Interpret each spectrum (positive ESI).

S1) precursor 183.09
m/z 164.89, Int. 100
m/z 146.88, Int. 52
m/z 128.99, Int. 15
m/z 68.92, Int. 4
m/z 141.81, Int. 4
Tentative composition C6H15O6+. This spectrum alone may not be enough to confirm it. Retention time: 1960 s. Collision energy 35.

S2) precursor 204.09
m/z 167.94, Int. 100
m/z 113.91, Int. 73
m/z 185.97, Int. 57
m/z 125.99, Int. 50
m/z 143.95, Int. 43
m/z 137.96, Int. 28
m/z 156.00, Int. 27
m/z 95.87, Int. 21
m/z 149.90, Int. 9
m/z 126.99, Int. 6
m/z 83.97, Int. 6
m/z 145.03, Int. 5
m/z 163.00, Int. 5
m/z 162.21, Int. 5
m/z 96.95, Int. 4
Tentative composition C8H14NO5+. This spectrum alone may not be enough to confirm it. Retention time: 1982 s. Collision energy 35.

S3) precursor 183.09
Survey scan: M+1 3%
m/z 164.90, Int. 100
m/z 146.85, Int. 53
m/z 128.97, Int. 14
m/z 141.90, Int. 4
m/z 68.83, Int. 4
Tentative composition C6H15O6+. This spectrum alone may not be enough to confirm it. Retention time: 2000 s. Collision energy 35.

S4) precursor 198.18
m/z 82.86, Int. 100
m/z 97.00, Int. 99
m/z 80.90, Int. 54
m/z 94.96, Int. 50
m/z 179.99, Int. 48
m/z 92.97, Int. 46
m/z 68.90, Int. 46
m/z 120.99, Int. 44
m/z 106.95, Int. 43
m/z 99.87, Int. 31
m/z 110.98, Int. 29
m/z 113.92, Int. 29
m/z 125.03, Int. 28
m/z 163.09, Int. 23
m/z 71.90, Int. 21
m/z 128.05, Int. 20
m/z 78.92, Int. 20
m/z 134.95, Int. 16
Tentative composition C12H24NO+. This spectrum alone may not be enough to confirm it. Retention time: 2028 s. Collision energy 35.

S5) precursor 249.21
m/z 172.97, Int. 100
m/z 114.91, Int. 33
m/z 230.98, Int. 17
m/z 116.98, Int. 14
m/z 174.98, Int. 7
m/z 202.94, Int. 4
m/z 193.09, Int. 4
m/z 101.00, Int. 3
Tentative composition C13H29O4+. This spectrum alone may not be enough to confirm it. Retention time: 2032 s. Collision energy 35.

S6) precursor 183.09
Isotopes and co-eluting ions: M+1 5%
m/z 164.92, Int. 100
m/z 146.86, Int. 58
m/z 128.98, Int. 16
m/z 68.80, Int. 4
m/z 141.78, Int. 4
Tentative composition C6H15O6+. This spectrum alone may not be enough to confirm it. Retention time: 2059 s. Collision energy 35.

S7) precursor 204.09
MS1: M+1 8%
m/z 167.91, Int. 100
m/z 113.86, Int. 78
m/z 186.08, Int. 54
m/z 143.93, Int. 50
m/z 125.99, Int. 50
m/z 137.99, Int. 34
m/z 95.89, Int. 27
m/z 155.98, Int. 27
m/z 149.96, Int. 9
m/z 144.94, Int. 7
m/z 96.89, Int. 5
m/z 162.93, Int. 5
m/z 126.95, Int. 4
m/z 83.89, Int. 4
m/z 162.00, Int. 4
Tentative composition C8H14NO5+. This spectrum alone may not be enough to confirm it. Retention time: 2068 s. Collision energy 35.

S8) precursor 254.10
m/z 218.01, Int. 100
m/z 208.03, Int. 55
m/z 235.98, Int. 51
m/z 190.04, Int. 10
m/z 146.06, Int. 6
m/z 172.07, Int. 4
Tentative composition C12H16NO5+. This spectrum alone may not be enough to confirm it. Retention time: 2072 s. Collision energy 35.

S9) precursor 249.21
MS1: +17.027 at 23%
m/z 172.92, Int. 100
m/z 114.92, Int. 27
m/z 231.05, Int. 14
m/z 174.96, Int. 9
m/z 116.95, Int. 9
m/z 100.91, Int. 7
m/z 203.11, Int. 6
Tentative composition C13H29O4+. This spectrum alone may not be enough to confirm it. Retention time: 2082 s. Collision energy 35.

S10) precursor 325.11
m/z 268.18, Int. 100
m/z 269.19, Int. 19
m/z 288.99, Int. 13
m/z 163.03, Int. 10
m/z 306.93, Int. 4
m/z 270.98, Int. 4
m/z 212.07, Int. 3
Tentative composition C12H21O10+. This spectrum alone may not be enough to confirm it. Retention time: 2086 s. Collision energy 35.

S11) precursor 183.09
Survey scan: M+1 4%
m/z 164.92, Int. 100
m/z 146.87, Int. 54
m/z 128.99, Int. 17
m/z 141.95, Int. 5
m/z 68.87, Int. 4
Tentative composition C6H15O6+. This spectrum alone may not be enough to confirm it. Retention time: 2095 s. Collision energy 35.

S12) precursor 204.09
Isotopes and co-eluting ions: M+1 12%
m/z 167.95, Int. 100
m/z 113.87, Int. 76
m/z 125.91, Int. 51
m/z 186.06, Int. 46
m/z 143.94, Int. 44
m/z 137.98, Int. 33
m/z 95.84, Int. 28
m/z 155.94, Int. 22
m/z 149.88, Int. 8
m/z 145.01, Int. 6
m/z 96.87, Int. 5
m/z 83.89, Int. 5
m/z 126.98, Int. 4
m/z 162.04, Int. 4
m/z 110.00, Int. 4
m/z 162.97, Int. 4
Tentative composition C8H14NO5+. This spectrum alone may not be enough to confirm it. Retention time: 2110 s. Collision energy 35.

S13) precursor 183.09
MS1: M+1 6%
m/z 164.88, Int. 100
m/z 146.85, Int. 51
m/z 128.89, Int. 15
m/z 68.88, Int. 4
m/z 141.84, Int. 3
Tentative composition C6H15O6+. This spectrum alone may not be enough to confirm it. Retention time: 2130 s. Collision energy 35.

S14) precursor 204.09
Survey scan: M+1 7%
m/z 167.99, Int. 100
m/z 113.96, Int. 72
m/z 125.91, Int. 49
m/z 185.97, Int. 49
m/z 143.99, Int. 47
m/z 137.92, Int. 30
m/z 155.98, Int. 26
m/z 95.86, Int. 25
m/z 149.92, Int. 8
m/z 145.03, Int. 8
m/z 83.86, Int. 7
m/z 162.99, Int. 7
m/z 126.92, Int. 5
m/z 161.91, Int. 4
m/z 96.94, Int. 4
Tentative composition C8H14NO5+. This spectrum alone may not be enough to confirm it. Retention time: 2141 s. Collision energy 35.

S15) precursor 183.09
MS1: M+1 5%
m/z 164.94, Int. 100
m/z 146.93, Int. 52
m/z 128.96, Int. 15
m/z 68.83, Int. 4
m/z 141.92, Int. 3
Tentative composition C6H15O6+. This spectrum alone may not be enough to confirm it. Retention time: 2161 s. Collision energy 35.

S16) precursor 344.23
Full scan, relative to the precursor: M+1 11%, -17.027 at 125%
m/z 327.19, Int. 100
Tentative composition C14H34NO8+. This spectrum alone may not be enough to confirm it. Retention time: 2171 s. Collision energy 35.

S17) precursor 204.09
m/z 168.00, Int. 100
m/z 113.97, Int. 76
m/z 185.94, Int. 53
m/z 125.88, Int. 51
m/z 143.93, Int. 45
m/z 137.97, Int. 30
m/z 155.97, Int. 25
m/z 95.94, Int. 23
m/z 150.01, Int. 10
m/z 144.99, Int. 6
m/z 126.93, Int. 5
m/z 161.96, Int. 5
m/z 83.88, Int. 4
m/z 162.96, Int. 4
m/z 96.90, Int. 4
Tentative composition C8H14NO5+. This spectrum alone may not be enough to confirm it. Retention time: 2204 s. Collision energy 35.

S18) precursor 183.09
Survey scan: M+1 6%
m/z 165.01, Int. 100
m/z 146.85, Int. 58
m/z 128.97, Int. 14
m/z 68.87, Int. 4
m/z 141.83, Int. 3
Tentative composition C6H15O6+. This spectrum alone may not be enough to confirm it. Retention time: 2215 s. Collision energy 35.

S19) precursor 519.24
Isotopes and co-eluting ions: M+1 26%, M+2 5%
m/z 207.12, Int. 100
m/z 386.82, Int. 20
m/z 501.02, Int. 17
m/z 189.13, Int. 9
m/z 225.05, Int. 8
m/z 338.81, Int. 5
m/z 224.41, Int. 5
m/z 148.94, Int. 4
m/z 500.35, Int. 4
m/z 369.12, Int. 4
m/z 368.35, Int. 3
Tentative composition C24H39O12+. This spectrum alone may not be enough to confirm it. Retention time: 2259 s. Collision energy 35.

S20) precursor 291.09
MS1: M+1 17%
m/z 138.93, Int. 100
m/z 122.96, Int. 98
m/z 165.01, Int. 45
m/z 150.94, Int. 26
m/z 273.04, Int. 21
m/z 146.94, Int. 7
Tentative composition C15H15O6+. This spectrum alone may not be enough to confirm it. Retention time: 2274 s. Collision energy 35.

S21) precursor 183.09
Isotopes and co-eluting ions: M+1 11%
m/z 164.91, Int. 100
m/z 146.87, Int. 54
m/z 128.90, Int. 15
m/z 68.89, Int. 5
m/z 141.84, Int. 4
Tentative composition C6H15O6+. This spectrum alone may not be enough to confirm it. Retention time: 2289 s. Collision energy 35.

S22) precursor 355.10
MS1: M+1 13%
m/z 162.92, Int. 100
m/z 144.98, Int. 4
Tentative composition C16H19O9+. This spectrum alone may not be enough to confirm it. Retention time: 2299 s. Collision energy 35.

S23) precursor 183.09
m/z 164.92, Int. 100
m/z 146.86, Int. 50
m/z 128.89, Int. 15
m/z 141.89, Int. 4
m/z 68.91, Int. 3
Tentative composition C6H15O6+. This spectrum alone may not be enough to confirm it. Retention time: 2326 s. Collision energy 35.

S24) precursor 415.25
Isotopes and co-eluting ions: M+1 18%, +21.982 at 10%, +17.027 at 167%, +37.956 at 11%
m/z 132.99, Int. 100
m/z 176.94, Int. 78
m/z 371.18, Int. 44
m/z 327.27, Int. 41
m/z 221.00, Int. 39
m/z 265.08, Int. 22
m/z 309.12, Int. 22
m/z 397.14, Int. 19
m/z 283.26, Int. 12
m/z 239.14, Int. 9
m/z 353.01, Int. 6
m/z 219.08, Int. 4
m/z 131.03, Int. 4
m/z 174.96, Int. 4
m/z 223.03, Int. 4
Tentative composition C18H39O10+. This spectrum alone may not be enough to confirm it. Retention time: 2339 s. Collision energy 35.

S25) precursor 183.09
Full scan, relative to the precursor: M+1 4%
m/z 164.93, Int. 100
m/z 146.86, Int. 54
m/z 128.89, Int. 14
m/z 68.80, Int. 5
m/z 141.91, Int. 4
Tentative composition C6H15O6+. This spectrum alone may not be enough to confirm it. Retention time: 2361 s. Collision energy 35.

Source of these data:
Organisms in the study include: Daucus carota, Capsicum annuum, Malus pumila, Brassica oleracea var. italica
MS platform: LTQ-FT (Thermo Fisher Scientific)
This injection: organism: Malus pumila; tissue: fruit; isolate: KDRI2022_SE62_KP001
Title: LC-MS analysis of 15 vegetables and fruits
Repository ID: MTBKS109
